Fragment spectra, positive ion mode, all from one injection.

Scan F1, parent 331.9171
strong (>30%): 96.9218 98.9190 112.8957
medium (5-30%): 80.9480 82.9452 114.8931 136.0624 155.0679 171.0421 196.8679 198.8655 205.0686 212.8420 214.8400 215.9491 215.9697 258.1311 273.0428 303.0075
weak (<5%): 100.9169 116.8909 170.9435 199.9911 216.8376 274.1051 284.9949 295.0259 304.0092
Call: Reads as inorganic or metal-containing ion. Estimated probability 0.65. Retention time: 15 s.

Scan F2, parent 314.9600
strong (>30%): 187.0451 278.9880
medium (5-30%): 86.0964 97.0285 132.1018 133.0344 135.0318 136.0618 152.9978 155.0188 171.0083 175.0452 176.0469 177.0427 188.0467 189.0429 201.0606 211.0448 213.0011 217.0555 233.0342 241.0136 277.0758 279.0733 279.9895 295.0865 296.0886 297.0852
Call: Fragments with one fitting formula: 97.0285 C5H5O2+, 86.0964 C5H12N+. Retention time: 18 s.

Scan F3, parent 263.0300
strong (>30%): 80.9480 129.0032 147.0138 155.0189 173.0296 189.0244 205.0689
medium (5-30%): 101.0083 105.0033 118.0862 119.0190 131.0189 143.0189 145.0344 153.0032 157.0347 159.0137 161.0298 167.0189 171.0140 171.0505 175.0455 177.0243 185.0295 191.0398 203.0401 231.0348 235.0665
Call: Unknown. Retention time: 19 s.

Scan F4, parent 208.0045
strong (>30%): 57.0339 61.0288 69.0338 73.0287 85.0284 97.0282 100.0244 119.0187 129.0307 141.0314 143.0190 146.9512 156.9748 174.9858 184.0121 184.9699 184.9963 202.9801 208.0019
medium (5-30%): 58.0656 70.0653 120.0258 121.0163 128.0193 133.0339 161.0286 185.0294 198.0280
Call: Fragments with one fitting formula: 73.0287 C3H5O2+, 61.0288 C2H5O2+, 57.0339 C3H5O+. Retention time: 19 s.

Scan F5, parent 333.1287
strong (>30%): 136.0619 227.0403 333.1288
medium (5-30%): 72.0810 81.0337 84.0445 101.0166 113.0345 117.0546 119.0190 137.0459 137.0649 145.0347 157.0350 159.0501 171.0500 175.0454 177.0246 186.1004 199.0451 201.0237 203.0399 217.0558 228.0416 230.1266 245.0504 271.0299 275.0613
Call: Fragments with one fitting formula: 117.0546 C5H9O3+, 113.0345 C4H5N2O2+, 84.0445 C4H6NO+, 81.0337 C5H5O+, 72.0810 C4H10N+. Often a marker: 84.0445 (glutamate or glutamine fragment); isomers are possible. Retention time: 21 s.

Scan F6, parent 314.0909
strong (>30%): 97.0285 [C5H5O2+] 136.0619 [C5H6N5+] 137.0459 [C5H5N4O+]
medium (5-30%): 117.0548 [C5H9O3+] 152.0567 [C5H6N5O+] 314.0884 [C11H16N5O4S+ precursor]
weak (<5%): 57.0340 69.0339 73.0287 85.0285 86.0966 98.0317 115.0391 127.0389 132.1019 138.0508 143.0163 [C6H7O2S+] 161.0275 164.0568 [C6H6N5O+] 173.0294 175.0452 178.0728 179.0370 187.0448 213.0354 225.0361 296.0801 [C11H14N5O3S+] 308.9949
Call: [M+H]+ of C11H15N5O4S; best candidate, uncertain: 5'-Deoxy-5'-(methylsulfinyl)adenosine, C[S+]([O-])CC1OC(n2cnc3c(N)ncnc32)C(O)C1O. Estimated probability 0.60. Retention time: 23 s.
Structure candidates for C11H15N5O4S [M+H]+, most likely first: 60% 5'-Deoxy-5'-(methylsulfinyl)adenosine, C[S+]([O-])CC1OC(n2cnc3c(N)ncnc32)C(O)C1O; 40% none of these

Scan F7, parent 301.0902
strong (>30%): 301.0894 [C11H18NaO8+ precursor]
medium (5-30%): 89.0598 [C4H9O2+] 133.0345 187.0451 [C4H11O8+] 213.0972 [C7H17O7+] 239.0758 [C8H15O8+] 257.0864 283.0643
weak (<5%): 102.0916 117.0550 [C5H9O3+] 133.0864 [C6H13O3+] 157.0721 175.0820 177.0552 [C10H9O3+] 183.0506 [C5H11O7+] 198.0604 201.0613 [C5H13O8+] 202.1084 205.0489 [C11H9O4+] 211.0825 221.0431 227.0771 [C7H15O8+] 233.0454 239.0538 247.0609 272.9753 283.1760 290.9861
Call: Ion formula probably C11H18NaO8+. A better scan would help confirm this. Estimated probability 0.62. Retention time: 31 s.

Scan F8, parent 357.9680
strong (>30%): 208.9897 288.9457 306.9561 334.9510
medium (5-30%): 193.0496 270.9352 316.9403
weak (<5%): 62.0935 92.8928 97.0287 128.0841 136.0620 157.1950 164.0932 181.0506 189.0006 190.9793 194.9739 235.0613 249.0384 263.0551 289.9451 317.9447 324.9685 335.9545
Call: Reads as inorganic or metal-containing ion. Estimated probability 0.65. Retention time: 35 s.

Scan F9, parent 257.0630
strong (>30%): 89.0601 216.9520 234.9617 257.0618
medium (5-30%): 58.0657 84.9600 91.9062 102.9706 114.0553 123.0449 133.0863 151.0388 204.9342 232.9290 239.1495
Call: Fragments with one fitting formula: 133.0863 C6H13O3+, 114.0553 C5H8NO2+, 89.0601 C4H9O2+. Often a marker: 133.0863 (polyethylene glycol unit), 89.0601 (polyethylene glycol unit); isomers are possible. Retention time: 41 s.

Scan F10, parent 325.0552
strong (>30%): 265.0340 [C12H9O7+] 303.0012
medium (5-30%): 69.0338 [C4H5O+] 74.0967 113.0234 [C5H5O3+] 153.0180 [C7H5O4+] 181.0502 [C9H9O4+] 195.0792 207.0278 [C10H7O5+] 209.0447 [C10H9O5+] 227.0368 237.0408 279.0489 [C13H11O7+] 321.0127
weak (<5%): 56.9306 63.0050 75.0310 127.0388 [C6H7O3+] 133.0866 163.0395 [C9H7O3+] 173.1246 174.0038 205.0125 293.0197 295.0553
Call: Ion formula probably C14H13O9+. Estimated probability 0.61. Retention time: 42 s.

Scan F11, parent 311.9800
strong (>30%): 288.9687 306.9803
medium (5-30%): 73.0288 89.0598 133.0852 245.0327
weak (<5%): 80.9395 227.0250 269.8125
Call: Fragments with one fitting formula: 89.0598 C4H9O2+, 73.0288 C3H5O2+. Often a marker: 89.0598 (polyethylene glycol unit); isomers are possible. Retention time: 43 s.

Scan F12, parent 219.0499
strong (>30%): 85.0284 [C4H5O2+] 99.0077 [C4H3O3+] 113.0235 [C5H5O3+] 127.0029 [C5H3O4+] 172.9420 190.9531
medium (5-30%): 56.9654 75.0446 [C3H7O2+] 84.9599 87.0444 [C4H7O2+] 97.0286 [C5H5O2+] 125.0236 [C6H5O3+] 141.0181 [C6H5O4+] 146.0603 151.8924 154.9324 157.0505 [C7H9O4+] 195.9593 206.8220 213.9702
weak (<5%): 111.0441 [C6H7O2+] 208.9961
Call: Ion C8H11O7+, likely [M+H]+ of C8H10O7; structure open. Estimated probability 0.92. Retention time: 49 s.

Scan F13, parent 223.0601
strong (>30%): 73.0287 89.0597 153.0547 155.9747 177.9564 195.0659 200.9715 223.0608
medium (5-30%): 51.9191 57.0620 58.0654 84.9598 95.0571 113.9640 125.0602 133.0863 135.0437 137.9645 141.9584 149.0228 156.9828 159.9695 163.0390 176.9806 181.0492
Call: Ion C11H11O5+, likely [M+H]+ of C11H10O5; structure open. Retention time: 62 s.

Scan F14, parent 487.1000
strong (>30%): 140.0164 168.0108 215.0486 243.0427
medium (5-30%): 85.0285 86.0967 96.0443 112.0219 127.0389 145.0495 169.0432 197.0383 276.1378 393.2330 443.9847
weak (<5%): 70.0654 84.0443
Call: Fragments with one fitting formula: 86.0967 C5H12N+, 85.0285 C4H5O2+. Formula candidates: C19H23N2O11S+ 0.08. Retention time: 85 s.

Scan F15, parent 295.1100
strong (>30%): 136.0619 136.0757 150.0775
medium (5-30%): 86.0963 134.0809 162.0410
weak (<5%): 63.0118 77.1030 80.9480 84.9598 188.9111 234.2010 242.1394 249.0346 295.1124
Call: Fragments with one fitting formula: 136.0757 C8H10NO+, 134.0809 C5H12NO3+, 86.0963 C5H12N+. Often a marker: 136.0757 (tyrosine immonium); isomers are possible. Retention time: 92 s.

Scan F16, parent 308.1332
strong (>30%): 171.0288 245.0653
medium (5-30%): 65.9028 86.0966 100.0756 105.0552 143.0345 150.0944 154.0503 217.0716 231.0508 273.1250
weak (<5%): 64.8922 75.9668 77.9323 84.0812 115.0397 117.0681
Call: Ion C12H22NO8+, likely [M+NH4]+ of C12H18O8; structure open. Much of the strong signal is not assigned to this ion. Retention time: 96 s.

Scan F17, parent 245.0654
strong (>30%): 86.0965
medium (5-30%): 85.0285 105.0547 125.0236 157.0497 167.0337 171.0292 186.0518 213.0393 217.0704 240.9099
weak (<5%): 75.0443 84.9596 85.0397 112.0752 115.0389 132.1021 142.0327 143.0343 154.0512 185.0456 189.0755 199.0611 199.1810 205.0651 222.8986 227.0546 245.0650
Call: Mass differences fit CO to 217.0704, CH4O to 213.0393. Fragments with one fitting formula: 125.0236 C6H5O3+, 105.0547 C4H9O3+, 85.0285 C4H5O2+. Retention time: 96 s.

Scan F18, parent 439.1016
strong (>30%): 439.1003 [C17H20N4O8P+ precursor]
medium (5-30%): 51.9099 72.0812 [C4H10N+] 81.0338 [C5H5O+] 85.0233 170.1239 214.8359 232.0011 [C7H7NO6P+] 243.0879 [C12H11N4O2+] 341.1241 [C17H17N4O4+] 342.8217 395.0392 [C14H12N4O8P+] 396.0958 [C16H19N3O7P+] 421.0907 [C17H18N4O7P+]
Call: Composition C17H20N4O8P+; not identified further. Class: Pteridines and derivatives. Estimated probability 0.93. Retention time: 99 s.
Structure candidates, most likely first: 30% flavin mononucleotide, Cc1cc2nc3c(O)nc(=O)nc-3n(CC(O)C(O)C(O)COP(=O)(O)O)c2cc1C as [M+H-H2O]+; 30% Cc1cc2nc3c(O)nc(=O)nc-3n(CC(O)C(O)C3COP(=O)(O)O3)c2cc1C as [M+H]+; 40% none of these

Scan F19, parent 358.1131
strong (>30%): 86.0965 [C5H12N+] 87.0441 [C4H7O2+] 89.0598 [C4H9O2+] 103.0390 [C4H7O3+] 133.0858 [C6H13O3+] 156.0146 [C2H6NO7+] 227.0513 277.0714 [C14H13O6+]
medium (5-30%): 70.0654 [C4H8N+] 72.0810 [C4H10N+] 84.0443 [C4H6NO+] 108.0114 116.0706 [C5H10NO2+] 131.0703 [C6H11O3+] 132.1019 [C6H14NO2+] 137.8376 147.0637 157.0150 177.1122 184.0955 198.0245 [C4H8NO8+] 263.0548 [C13H11O6+] 309.0616 [C14H13O8+] 323.0759 [C15H15O8+] 341.1802
Call: Ion formula probably C15H20NO9+. This ion alone may not settle the call. Estimated probability 0.55. Retention time: 102 s.

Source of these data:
Source given for the study: environmental samples
Instrument: Q Exactive
Preparation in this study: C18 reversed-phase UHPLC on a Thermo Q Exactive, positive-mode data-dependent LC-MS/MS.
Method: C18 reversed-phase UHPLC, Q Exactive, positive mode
Study: EMP 500 Metabolomics
